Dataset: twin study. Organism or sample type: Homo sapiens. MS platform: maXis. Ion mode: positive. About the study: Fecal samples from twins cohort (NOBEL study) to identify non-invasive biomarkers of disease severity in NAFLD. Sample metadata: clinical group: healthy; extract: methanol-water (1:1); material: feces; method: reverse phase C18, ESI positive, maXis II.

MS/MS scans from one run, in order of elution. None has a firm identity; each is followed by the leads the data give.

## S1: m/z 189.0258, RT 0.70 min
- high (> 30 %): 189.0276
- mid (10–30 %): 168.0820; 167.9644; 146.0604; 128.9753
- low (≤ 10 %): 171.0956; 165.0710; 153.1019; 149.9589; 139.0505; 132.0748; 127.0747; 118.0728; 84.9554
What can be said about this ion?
Ion formula C7H6N2NaO3+; adduct and structure open. Another ion of the same compound would help confirm this.

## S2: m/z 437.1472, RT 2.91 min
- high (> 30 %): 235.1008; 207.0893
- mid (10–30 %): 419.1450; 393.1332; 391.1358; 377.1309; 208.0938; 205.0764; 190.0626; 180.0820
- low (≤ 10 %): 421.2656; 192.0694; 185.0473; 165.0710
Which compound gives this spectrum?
Ion formula C22H22ClN6O2+; adduct and structure open.

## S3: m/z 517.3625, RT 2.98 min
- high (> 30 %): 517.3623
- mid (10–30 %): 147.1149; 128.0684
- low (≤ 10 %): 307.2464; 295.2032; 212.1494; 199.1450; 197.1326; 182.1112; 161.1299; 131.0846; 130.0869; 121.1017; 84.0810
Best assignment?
Tentative composition C30H49N2O5+. This scan alone may not settle the call.

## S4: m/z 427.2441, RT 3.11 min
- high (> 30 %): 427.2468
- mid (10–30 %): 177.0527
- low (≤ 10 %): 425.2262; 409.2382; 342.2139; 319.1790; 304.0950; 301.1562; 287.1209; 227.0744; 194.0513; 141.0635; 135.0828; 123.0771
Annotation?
Ion formula C24H36NaO5+; adduct and structure open. Another ion of the same compound would help confirm this.

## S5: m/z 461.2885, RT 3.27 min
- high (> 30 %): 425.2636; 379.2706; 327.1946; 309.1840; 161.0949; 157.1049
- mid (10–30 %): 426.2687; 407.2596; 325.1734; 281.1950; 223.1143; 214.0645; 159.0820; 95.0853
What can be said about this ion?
By mass alone: 95.0853 C7H11+.

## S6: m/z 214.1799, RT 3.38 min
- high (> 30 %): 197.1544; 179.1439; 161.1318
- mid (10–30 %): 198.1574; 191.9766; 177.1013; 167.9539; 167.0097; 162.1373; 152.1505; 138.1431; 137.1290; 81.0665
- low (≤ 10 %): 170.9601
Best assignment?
Ion formula C12H24NO2+; adduct and structure open.

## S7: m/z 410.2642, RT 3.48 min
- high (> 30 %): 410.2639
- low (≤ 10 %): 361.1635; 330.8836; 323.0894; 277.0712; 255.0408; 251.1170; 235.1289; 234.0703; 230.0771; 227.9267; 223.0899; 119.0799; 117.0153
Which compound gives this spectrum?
Ion formula C24H37NNaO3+; adduct and structure open. Another ion of the same compound would help confirm this.

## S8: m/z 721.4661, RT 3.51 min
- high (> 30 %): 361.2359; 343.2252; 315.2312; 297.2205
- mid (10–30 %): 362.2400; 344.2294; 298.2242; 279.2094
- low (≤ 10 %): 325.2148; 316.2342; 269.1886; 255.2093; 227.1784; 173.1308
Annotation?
Tentative composition C44H65O8+. Estimated probability 0.51.

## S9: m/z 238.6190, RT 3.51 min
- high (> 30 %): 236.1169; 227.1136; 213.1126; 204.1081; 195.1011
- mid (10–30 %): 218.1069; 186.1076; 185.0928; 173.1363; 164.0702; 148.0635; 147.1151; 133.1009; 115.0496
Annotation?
Not annotated.

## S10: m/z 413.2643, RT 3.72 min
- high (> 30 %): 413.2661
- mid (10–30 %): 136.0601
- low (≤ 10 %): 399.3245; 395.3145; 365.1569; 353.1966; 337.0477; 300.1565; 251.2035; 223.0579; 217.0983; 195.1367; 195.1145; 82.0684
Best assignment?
Tentative composition C24H38NaO4+. This scan alone may not settle the call.

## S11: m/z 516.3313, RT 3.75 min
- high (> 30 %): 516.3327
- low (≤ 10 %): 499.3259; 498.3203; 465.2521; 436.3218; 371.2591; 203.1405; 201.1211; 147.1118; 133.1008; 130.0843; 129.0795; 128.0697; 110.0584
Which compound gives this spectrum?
Precursor loses H2O to 498.3203. By mass alone: 147.1118 C6H15N2O2+, 133.1008 C10H13+.

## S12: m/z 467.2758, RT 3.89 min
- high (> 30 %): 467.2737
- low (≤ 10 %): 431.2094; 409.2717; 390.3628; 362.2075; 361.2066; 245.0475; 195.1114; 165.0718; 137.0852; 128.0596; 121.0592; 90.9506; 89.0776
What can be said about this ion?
Ion formula C27H40NaO5+; adduct and structure open. Another ion of the same compound would help confirm this.

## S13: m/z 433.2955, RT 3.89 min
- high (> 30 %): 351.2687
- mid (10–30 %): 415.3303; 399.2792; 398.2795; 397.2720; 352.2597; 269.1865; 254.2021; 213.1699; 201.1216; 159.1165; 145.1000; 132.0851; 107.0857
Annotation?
Tentative composition C26H41O5+.

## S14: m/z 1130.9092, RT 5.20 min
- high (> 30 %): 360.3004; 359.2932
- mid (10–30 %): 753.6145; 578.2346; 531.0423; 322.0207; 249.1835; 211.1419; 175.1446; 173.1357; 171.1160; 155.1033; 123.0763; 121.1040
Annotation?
Tentative composition C75H120NO6+.

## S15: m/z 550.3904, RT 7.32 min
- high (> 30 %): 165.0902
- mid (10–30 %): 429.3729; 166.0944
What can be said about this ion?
Tentative composition C32H56NO4S+. Estimated probability 0.58.

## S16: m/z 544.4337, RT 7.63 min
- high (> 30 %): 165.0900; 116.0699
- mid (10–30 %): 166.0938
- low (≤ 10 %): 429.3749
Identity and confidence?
Ion C34H58NO4+, likely [M+H]+ of C34H57NO4; structure open. Likely class: Prenol lipids. Estimated probability 0.89.

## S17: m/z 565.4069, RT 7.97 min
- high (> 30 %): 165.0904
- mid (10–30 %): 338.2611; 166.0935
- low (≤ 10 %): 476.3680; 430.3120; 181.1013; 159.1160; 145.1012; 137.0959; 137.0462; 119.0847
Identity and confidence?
By mass alone: 159.1160 C12H15+, 145.1012 C11H13+, 119.0847 C9H11+.

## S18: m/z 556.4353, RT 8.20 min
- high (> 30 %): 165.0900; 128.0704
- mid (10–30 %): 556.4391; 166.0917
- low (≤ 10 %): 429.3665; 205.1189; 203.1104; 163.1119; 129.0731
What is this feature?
Tentative composition C35H58NO4+. This scan alone may not settle the call. Estimated probability 0.70.

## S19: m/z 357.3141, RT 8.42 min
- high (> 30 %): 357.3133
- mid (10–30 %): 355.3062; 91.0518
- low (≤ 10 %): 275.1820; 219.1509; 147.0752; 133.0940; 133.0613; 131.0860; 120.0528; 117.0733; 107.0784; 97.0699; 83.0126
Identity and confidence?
By mass alone: 147.0752 C5H11N2O3+, 131.0860 C10H11+, 83.0126 C4H3O2+.

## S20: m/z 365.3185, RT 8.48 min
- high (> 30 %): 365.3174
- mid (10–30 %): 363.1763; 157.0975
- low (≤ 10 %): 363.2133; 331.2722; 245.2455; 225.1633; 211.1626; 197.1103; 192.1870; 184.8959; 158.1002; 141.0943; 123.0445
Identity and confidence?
By mass alone: 123.0445 C7H7O2+.

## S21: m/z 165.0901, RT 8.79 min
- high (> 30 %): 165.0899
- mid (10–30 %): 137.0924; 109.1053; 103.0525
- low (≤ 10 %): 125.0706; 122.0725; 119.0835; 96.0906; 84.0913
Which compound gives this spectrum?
Tentative composition C10H13O2+. This scan alone may not settle the call.

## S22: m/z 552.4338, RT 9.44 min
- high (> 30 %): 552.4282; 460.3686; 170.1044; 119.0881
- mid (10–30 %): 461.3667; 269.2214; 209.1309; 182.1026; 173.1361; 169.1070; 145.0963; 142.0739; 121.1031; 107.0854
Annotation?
Precursor loses C3H9NO2 to 461.3667. By mass alone: 169.1070 C7H13N4O+, 145.0963 C6H13N2O2+, 107.0854 C8H11+.

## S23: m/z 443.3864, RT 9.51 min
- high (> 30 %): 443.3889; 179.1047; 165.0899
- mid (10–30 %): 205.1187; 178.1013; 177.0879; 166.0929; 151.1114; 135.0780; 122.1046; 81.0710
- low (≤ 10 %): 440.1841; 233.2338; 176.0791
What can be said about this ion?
Tentative composition C30H51O2+.

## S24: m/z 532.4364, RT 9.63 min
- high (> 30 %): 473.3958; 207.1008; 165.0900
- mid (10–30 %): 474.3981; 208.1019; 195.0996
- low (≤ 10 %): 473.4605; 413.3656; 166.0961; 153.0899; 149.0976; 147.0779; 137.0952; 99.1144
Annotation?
Ion C33H58NO4+, likely [M+NH4]+ of C33H54O4; structure open. Estimated probability 0.89.
Ranked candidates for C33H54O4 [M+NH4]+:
- C=C(CCCC(C)CCCC(C)CCCC(C)C)CCc1c(C)c(OC(C)=O)c(C)c(C)c1OC(C)=O (in silico), p=11%
- CCCCCCCCCCCCCCCCC(C)=CCc1c(C)c(OC(C)=O)c(C)c(C)c1OC(C)=O, p=6%
- none of these, p=83%
